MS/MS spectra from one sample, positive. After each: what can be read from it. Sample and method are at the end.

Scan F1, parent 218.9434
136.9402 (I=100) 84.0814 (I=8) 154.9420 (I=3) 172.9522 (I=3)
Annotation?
Likely inorganic or metal-containing ion. Confidence 0.80. Energy setting: 27.5.

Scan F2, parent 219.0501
159.0289 (I=100) [C6H7O5+ loss of C2H4O2] 103.0395 (I=64) [C4H7O3+] 75.0448 (I=52) [C3H7O2+] 71.0136 (I=36) [C3H3O2+] 61.0293 (I=22) [C2H5O2+] 87.0447 (I=18) [C4H7O2+] 131.0341 (I=13) [C5H7O4+ loss of C3H4O3] 219.0498 (I=11) [C8H11O7+ precursor] 89.0239 (I=9) [C3H5O3+] 187.0237 (I=7) [C7H7O6+ loss of CH4O] 55.0187 (I=5) [C3H3O+]
Best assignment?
Likely formula C8H10O7 ([M+H]+, ion C8H11O7+). Confidence 0.75. Energy setting: 27.5.

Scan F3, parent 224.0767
189.0392 (I=100) [C7H9O6+ loss of H2O + NH3] 115.0393 (I=91) [C5H7O3+] 94.9300 (I=69) 157.0129 (I=60) [C6H5O5+ loss of CH9NO2] 129.0181 (I=58) [C5H5O4+ loss of C2H9NO3] 161.0445 (I=52) [C6H9O5+ loss of CH5NO2] 85.0291 (I=46) [C4H5O2+] 101.0238 (I=45) [C4H5O3+] 86.0970 (I=44) 164.0924 (I=42) 119.0194 (I=41) 87.0445 (I=41) [C4H7O2+] 84.0815 (I=40) [C5H10N+] 86.0606 (I=39) [C4H8NO+] 104.0711 (I=38) [C4H10NO2+] 73.0292 (I=36) [C3H5O2+] 62.0608 (I=35) [C2H8NO+] 143.0339 (I=35) [C6H7O4+ loss of CH7NO3] 161.0300 (I=32) 142.0347 (I=32) [C2H8NO6+ loss of C5H6O] 57.0343 (I=29) [C3H5O+] 173.0296 (I=28)
What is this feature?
Tentative composition C7H14NO7+. Confidence 0.79. Energy setting: 27.5.

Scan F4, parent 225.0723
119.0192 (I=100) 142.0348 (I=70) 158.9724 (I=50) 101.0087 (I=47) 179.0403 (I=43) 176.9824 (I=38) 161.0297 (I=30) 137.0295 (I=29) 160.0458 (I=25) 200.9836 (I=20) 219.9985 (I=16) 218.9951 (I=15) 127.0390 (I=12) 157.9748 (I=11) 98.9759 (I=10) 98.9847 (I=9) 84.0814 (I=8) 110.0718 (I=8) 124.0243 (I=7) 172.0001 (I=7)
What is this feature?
Small ions: 127.0390 C6H7O3+. Energy setting: 27.5.

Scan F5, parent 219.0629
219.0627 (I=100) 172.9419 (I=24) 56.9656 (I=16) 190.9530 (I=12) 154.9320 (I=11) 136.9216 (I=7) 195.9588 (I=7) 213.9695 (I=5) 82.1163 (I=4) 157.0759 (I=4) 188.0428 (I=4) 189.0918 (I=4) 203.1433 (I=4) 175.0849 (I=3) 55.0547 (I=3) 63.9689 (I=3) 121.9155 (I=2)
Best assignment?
Small ions: 55.0547 C4H7+. Energy setting: 27.5.

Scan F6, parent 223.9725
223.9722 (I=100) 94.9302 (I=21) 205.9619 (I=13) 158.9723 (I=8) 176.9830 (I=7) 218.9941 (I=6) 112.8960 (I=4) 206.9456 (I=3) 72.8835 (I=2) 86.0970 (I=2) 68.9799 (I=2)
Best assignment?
Likely inorganic or metal-containing ion. Confidence 0.80. Energy setting: 27.5.

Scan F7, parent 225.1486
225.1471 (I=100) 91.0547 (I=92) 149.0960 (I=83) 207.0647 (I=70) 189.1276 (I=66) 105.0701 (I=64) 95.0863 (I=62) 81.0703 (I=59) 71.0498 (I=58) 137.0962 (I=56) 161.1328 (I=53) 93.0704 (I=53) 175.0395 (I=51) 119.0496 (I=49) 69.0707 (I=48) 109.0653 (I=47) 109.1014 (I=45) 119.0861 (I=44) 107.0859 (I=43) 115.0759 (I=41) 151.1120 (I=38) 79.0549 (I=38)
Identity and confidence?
Mass differences fit 2 H2O to 189.1276, CH2O2 + H2O to 161.1328. Small ions: 161.1328 C12H17+, 151.1120 C10H15O+, 149.0960 C10H13O+, 137.0962 C9H13O+, 119.0861 C9H11+, 115.0759 C6H11O2+, 109.1014 C8H13+, 109.0653 C7H9O+, 107.0859 C8H11+, 105.0701 C8H9+, 93.0704 C7H9+, 91.0547 C7H7+, 81.0703 C6H9+. Often a marker: 91.0547 (benzyl or tropylium); isomers are possible. Energy setting: 27.5.

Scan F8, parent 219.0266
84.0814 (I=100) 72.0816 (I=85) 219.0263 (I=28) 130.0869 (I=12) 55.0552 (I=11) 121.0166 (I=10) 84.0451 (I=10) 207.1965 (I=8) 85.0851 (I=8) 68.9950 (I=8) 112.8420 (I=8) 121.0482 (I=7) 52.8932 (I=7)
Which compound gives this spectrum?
No confident match or formula. Energy setting: 27.5.

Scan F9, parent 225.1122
119.0860 (I=100) [C9H11+] 81.0705 (I=78) [C6H9+] 101.9504 (I=76) 109.0652 (I=75) [C7H9O+] 137.0960 (I=70) [C9H13O+ loss of C3H4O3] 161.0963 (I=64) [C11H13O+ loss of CH2O2 + H2O] 91.0547 (I=61) [C7H7+] 207.1018 (I=58) [C12H15O3+ loss of H2O] 179.1068 (I=53) [C11H15O2+ loss of CH2O2] 133.1011 (I=46) [C10H13+ loss of C2H4O4] 160.9875 (I=41) 105.0704 (I=35) [C8H9+] 93.0703 (I=34) [C7H9+] 67.0550 (I=31) [C5H7+] 119.9607 (I=31) 116.9864 (I=30) 109.1014 (I=29) [C8H13+] 165.0913 (I=29) [C10H13O2+ loss of C2H4O2] 95.0860 (I=27) [C7H11+] 111.0447 (I=26) [C6H7O2+] 178.9972 (I=25) 56.9657 (I=25)
What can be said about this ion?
Likely formula C12H16O4 ([M+H]+, ion C12H17O4+). Confidence 0.84. Energy setting: 27.5.

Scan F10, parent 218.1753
182.1541 (I=100) [C11H20NO+ loss of 2 H2O] 200.1646 (I=97) [C11H22NO2+ loss of H2O] 218.1750 (I=40) [C11H24NO3+ precursor] 81.0706 (I=28) [C6H9+] 70.0659 (I=25) [C4H8N+] 147.1167 (I=19) [C11H15+ loss of H9NO3] 95.0861 (I=13) [C7H11+] 55.0551 (I=12) [C4H7+] 174.0843 (I=10) 156.0738 (I=9) 69.0707 (I=9) [C5H9+] 123.1172 (I=8) [C9H15+ loss of C2H9NO3] 105.0701 (I=8) [C8H9+] 165.1277 (I=8) [C11H17O+ loss of 2 H2O + NH3] 112.0480 (I=7) 67.0549 (I=7) [C5H7+] 57.0343 (I=5) [C3H5O+] 58.0660 (I=5) [C3H8N+] 111.0443 (I=5) [C6H7O2+] 137.1326 (I=5) [C10H17+ loss of CH7NO3] 83.0497 (I=5) [C5H7O+] 121.1014 (I=4) [C9H13+ loss of C2H11NO3]
Identity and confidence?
Likely formula C11H23NO3 ([M+H]+, ion C11H24NO3+). Confidence 0.80. Energy setting: 27.5.
Candidates for C11H23NO3 [M+H]+, with the chance of each: 11-amino-10-hydroxyundecanoic acid, NCC(O)CCCCCCCCC(=O)O (0.14); 11-amino-6-hydroxyundecanoic acid, NCCCCCC(O)CCCCC(=O)O (0.07); none of these (0.79)

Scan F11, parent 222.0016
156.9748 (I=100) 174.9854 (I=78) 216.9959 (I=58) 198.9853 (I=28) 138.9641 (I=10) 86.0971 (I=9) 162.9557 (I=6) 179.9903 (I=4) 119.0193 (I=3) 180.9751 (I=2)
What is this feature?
Likely inorganic or metal-containing ion. Confidence 0.80. Energy setting: 27.5.

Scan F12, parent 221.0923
175.0867 (I=100) [C10H11N2O+ loss of CH2O2] 158.0602 (I=67) [C10H8NO+ loss of CH5NO2] 130.0653 (I=49) [C9H8N+ loss of C2H5NO3] 132.0445 (I=34) [C8H6NO+ loss of C3H7NO2] 221.0923 (I=29) [C11H13N2O3+ precursor] 157.0761 (I=23) [C10H9N2+ loss of CH2O2 + H2O] 57.0708 (I=5) [C4H9+] 94.0658 (I=5) [C6H8N+] 204.0656 (I=4) [C11H10NO3+ loss of NH3] 148.9774 (I=4) 166.9877 (I=3) 205.1590 (I=3) 56.9657 (I=3) 72.9380 (I=2) 176.0709 (I=2) 203.0823 (I=2) 82.0293 (I=2) 104.1076 (I=2) 206.1631 (I=2) 165.0907 (I=2)
Which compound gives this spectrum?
[M+H]+ of C11H12N2O3; best candidate, uncertain: Oxindolylalanine, NC(CC1C(=O)Nc2ccccc21)C(=O)O. Class: Indoles and derivatives. Confidence 0.64. Energy setting: 27.5.
Candidates for C11H12N2O3 [M+H]+, with the chance of each: Oxindolylalanine, NC(CC1C(=O)Nc2ccccc21)C(=O)O (0.64); O=C(O)C1CC2c3ccccc3NOC2N1 (0.04); 2-(3-amino-2-oxo-3,4-dihydro-1H-quinolin-4-yl)acetic acid, NC1C(=O)Nc2ccccc2C1CC(=O)O (0.04); O=C(O)C1CC2(O)c3ccccc3NC2N1 (0.03); none of these (0.25)

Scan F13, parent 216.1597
216.1595 (I=100) [C11H22NO3+ precursor] 198.1489 (I=27) [C11H20NO2+ loss of H2O] 84.0815 (I=5) [C5H10N+] 70.0659 (I=5) [C4H8N+] 72.0816 (I=5) [C4H10N+] 96.0814 (I=4) [C6H10N+] 81.0705 (I=3) [C6H9+] 107.0859 (I=3) [C8H11+] 114.0917 (I=2) [C6H12NO+] 149.0961 (I=2) [C10H13O+ loss of CH9NO2] 58.0660 (I=2) [C3H8N+] 57.0343 (I=2) [C3H5O+] 56.0504 (I=1) [C3H6N+] 79.0549 (I=1) [C6H7+] 180.1384 (I=1) [C11H18NO+ loss of 2 H2O] 93.0706 (I=1) [C7H9+] 88.0764 (I=1) [C4H10NO+] 116.0708 (I=1) [C5H10NO2+] 119.0192 (I=1) 71.0498 (I=1) 121.1015 (I=1) 55.0550 (I=1)
Which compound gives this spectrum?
Likely formula C11H21NO3 ([M+H]+, ion C11H22NO3+). Confidence 0.85. Energy setting: 27.5.

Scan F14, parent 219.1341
60.0453 (I=100) [C2H6NO+] 86.0971 (I=67) [C5H12N+] 132.1021 (I=54) [C6H14NO2+ loss of C3H5NO2] 173.1287 (I=27) [C8H17N2O2+ loss of CH2O2] 219.1341 (I=12) [C9H19N2O4+ precursor] 201.1235 (I=5) [C9H17N2O3+ loss of H2O] 87.0561 (I=4) 128.1072 (I=3) 98.9760 (I=3) 159.0291 (I=2)
Annotation?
Tentatively Serylleucine, CC(C)CC(NC(=O)C(N)CO)C(=O)O or a related isomer (C9H18N2O4, [M+H]+). Class: Carboxylic acids and derivatives. Confidence 0.65. Energy setting: 27.5.
Candidates for C9H18N2O4 [M+H]+, with the chance of each: Serylleucine, CC(C)CC(NC(=O)C(N)CO)C(=O)O (0.65); Ser-Ile, CCC(C)C(NC(=O)C(N)CO)C(=O)O (0.05); none of these (0.30)

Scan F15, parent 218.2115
218.2115 (I=100) [C12H28NO2+ precursor] 88.0763 (I=15) [C4H10NO+] 70.0659 (I=10) [C4H8N+] 106.0867 (I=8) [C4H12NO2+] 200.2008 (I=7) [C12H26NO+ loss of H2O] 57.0707 (I=6) [C4H9+] 156.1747 (I=5) [C10H22N+ loss of C2H6O2] 102.0918 (I=5) [C5H12NO+] 71.0863 (I=4) [C5H11+] 174.1853 (I=1) [C10H24NO+ loss of C2H4O] 58.0658 (I=1) 62.0608 (I=1)
Annotation?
[M+H]+ of C12H27NO2; best candidate, uncertain: 2-[2-hydroxyethyl(octyl)amino]ethanol, CCCCCCCCN(CCO)CCO. Class: Organonitrogen compounds. Confidence 0.60. Energy setting: 27.5.
Candidates, with the chance of each: 2-[2-hydroxyethyl(octyl)amino]ethanol, CCCCCCCCN(CCO)CCO as [M+H]+ (0.60); Dodecanoic acid, CCCCCCCCCCCC(=O)O as [M+NH4]+ (0.07); none of these (0.33)

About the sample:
Species named by the depositors: Pinellia ternata
Acquired on: Q Exactive
Study: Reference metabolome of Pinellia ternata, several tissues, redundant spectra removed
